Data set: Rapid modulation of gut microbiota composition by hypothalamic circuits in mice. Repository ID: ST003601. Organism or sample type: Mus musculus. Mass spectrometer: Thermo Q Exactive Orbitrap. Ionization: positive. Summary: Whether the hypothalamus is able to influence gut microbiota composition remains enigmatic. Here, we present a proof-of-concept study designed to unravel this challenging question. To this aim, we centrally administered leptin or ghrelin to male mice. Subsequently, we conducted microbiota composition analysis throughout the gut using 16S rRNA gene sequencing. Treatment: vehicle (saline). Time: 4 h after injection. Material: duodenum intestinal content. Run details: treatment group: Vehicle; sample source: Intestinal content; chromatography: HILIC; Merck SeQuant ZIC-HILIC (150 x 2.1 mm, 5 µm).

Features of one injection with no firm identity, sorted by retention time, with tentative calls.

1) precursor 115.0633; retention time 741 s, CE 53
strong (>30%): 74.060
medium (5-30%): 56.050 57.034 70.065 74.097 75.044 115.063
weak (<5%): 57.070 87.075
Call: Fragments with one fitting formula: 75.044 C3H7O2+, 74.060 C3H8NO+, 70.065 C4H8N+, 57.034 C3H5O+, 56.050 C3H6N+. No confident formula. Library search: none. The spectrum may be mixed.

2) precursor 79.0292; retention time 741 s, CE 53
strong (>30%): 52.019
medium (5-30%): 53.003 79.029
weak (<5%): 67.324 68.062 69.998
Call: C4H3N2+; most likely C4H2N2 as [M+H]+. No structure assigned.
Fragment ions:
52.019: C3H2N+ (HCN lost)
79.029: C4H3N2+ precursor

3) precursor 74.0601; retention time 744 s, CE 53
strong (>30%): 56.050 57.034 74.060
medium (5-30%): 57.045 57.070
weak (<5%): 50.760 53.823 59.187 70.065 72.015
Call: Ion formula C3H8NO+; adduct and structure open. May be an in-source fragment.
Fragment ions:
56.050: C3H6N+ (H2O lost)
57.034: C3H5O+ (NH3 lost)
74.060: C3H8NO+ precursor
